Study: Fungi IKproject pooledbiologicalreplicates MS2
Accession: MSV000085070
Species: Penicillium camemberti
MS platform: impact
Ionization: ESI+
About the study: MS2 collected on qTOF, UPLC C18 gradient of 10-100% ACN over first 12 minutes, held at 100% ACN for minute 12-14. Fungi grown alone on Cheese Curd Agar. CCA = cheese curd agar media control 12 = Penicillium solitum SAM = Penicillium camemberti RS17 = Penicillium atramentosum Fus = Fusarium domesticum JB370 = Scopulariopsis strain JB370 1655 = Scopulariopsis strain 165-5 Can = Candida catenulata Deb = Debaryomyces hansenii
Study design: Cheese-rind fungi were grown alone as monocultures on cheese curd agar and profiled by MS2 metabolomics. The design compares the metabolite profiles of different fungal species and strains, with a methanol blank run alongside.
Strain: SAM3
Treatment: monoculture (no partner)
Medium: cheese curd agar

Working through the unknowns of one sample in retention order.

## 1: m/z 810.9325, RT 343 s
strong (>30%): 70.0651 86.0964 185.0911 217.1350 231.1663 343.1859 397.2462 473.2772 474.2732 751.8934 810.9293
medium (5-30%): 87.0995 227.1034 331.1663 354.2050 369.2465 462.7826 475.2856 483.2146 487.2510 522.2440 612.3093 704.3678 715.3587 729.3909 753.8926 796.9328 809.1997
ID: Small ions: 86.0964 C5H12N+, 70.0651 C4H8N+. No confident formula. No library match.

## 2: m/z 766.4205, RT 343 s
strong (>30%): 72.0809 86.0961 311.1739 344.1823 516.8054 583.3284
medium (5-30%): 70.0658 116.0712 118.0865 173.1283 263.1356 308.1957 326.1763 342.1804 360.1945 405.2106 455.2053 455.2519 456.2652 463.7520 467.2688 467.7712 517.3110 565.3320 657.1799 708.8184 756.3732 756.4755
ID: Small ions: 118.0865 C5H12NO2+, 116.0712 C5H10NO2+, 86.0961 C5H12N+, 72.0809 C4H10N+, 70.0658 C4H8N+. No confident formula. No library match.

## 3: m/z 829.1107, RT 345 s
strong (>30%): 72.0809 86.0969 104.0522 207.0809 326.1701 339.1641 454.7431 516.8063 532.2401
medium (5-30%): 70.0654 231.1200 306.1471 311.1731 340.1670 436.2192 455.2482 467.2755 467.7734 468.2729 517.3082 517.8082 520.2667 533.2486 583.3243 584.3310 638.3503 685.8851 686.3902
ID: Small ions: 86.0969 C5H12N+, 72.0809 C4H10N+, 70.0654 C4H8N+. No confident formula. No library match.

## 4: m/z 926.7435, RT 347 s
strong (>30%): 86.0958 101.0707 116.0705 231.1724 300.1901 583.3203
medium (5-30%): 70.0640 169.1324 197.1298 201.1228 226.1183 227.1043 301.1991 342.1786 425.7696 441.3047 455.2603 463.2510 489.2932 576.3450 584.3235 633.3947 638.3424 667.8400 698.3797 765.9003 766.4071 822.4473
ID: Small ions: 116.0705 C5H10NO2+, 101.0707 C4H9N2O+, 86.0958 C5H12N+. No confident formula. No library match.

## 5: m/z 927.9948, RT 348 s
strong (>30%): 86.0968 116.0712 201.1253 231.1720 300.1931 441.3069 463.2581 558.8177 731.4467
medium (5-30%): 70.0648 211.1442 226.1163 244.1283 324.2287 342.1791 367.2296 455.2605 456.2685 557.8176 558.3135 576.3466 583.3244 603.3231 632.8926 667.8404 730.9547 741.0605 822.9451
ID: Small ions: 116.0712 C5H10NO2+, 86.0968 C5H12N+, 70.0648 C4H8N+. No confident formula. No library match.

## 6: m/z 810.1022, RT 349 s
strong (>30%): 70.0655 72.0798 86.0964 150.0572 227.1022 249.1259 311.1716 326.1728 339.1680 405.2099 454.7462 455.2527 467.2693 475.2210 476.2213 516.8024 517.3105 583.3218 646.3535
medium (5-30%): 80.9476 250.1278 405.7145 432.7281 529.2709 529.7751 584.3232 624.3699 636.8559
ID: Small ions: 86.0964 C5H12N+, 70.0655 C4H8N+. No confident formula. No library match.

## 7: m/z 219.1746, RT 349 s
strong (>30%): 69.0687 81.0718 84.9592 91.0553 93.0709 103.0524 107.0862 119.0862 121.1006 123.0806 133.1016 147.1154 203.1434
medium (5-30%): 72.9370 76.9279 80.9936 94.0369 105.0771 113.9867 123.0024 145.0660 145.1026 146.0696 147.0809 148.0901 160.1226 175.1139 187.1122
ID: Composition C15H23O+; not identified further. Some main peaks are unassigned, so the spectrum may be mixed.

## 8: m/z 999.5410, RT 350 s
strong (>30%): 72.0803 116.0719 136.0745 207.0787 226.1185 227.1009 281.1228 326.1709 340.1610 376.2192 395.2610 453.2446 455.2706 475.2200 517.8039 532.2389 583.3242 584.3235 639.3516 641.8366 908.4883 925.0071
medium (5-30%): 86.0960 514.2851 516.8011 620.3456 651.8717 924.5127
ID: Losses from the precursor: C2H5NO2 to 924.5127. Small ions: 116.0719 C5H10NO2+, 86.0960 C5H12N+, 72.0803 C4H10N+. No confident formula. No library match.

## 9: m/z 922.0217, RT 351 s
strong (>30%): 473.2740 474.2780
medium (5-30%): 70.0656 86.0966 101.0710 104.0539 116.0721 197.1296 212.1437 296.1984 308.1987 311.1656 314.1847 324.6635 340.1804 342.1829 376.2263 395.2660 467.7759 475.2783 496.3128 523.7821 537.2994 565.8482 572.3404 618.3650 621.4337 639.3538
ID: Small ions: 101.0710 C4H9N2O+, 86.0966 C5H12N+, 70.0656 C4H8N+. No confident formula. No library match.

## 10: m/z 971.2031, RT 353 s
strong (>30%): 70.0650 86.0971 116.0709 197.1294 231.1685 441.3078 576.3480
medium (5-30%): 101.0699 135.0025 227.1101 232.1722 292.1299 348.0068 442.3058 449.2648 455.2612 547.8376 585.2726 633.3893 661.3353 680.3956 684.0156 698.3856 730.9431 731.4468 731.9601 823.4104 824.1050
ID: Small ions: 116.0709 C5H10NO2+, 86.0971 C5H12N+, 70.0650 C4H8N+. No confident formula. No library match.

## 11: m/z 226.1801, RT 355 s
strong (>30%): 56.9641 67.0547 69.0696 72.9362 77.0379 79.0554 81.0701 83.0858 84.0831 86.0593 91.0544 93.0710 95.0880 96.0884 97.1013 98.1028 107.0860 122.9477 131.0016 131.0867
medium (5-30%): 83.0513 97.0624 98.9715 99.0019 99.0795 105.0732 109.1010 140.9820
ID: Ion formula probably C13H24NO2+. Some main peaks are unassigned, so the spectrum may be mixed.

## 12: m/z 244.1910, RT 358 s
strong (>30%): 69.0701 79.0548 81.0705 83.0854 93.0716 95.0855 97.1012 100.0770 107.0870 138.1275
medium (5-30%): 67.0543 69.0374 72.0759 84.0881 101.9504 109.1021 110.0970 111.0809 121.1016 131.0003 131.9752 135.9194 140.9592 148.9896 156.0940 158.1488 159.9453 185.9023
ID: Ion C13H26NO3+, likely [M+H]+ of C13H25NO3; structure open.
Fragment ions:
67.0543: C5H7+
69.0701: C5H9+
79.0548: C6H7+
81.0705: C6H9+
83.0854: C6H11+
95.0855: C7H11+
97.1012: C7H13+
100.0770: C5H10NO+
107.0870: C8H11+
109.1021: C8H13+
110.0970: C7H12N+
111.0809: C7H11O+
121.1016: C9H13+
138.1275: C9H16N+

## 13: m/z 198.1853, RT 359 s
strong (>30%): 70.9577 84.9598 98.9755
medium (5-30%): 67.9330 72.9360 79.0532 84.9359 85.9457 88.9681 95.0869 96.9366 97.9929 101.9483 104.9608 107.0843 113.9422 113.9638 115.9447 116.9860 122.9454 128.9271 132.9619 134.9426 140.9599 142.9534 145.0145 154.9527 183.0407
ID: Ion formula probably C12H24NO+. Some main peaks are unassigned, so the spectrum may be mixed.

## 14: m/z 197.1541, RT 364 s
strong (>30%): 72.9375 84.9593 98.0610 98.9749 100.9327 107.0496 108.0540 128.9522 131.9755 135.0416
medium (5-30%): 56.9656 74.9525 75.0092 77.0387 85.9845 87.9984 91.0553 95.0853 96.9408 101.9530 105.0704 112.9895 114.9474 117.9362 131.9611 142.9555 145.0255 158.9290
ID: Small ions: 95.0853 C7H11+. No confident formula. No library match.

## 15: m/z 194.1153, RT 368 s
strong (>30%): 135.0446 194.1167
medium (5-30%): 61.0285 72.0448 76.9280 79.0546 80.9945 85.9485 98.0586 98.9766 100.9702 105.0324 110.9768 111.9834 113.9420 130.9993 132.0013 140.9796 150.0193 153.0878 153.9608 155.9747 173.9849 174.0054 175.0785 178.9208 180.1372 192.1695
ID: Small ions: 72.0448 C3H6NO+, 61.0285 C2H5O2+. No confident formula. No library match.

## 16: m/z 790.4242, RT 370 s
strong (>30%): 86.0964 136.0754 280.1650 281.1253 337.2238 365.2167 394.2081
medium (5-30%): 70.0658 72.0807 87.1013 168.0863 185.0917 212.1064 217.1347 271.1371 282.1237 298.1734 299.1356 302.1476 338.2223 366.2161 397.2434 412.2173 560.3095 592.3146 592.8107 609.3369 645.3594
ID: Small ions: 86.0964 C5H12N+, 72.0807 C4H10N+, 70.0658 C4H8N+. No confident formula. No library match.

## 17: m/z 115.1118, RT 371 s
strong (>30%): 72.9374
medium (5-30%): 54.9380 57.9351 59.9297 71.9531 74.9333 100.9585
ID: Ion C7H15O+, likely [M+H]+ of C7H14O; structure open. Some main peaks are unassigned, so the spectrum may be mixed.

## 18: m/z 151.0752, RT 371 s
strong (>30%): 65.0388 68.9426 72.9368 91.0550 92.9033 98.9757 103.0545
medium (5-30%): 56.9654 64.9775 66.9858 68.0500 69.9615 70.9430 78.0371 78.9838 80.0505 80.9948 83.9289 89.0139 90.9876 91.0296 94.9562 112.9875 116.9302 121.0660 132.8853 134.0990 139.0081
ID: Composition C9H11O2+; not identified further. Some main peaks are unassigned, so the spectrum may be mixed.

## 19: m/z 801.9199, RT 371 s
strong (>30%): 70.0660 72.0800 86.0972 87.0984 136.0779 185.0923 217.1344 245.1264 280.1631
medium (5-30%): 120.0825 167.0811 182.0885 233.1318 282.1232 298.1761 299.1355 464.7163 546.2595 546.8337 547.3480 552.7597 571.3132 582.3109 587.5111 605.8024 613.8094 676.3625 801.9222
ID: Small ions: 86.0972 C5H12N+, 72.0800 C4H10N+, 70.0660 C4H8N+. No confident formula. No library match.
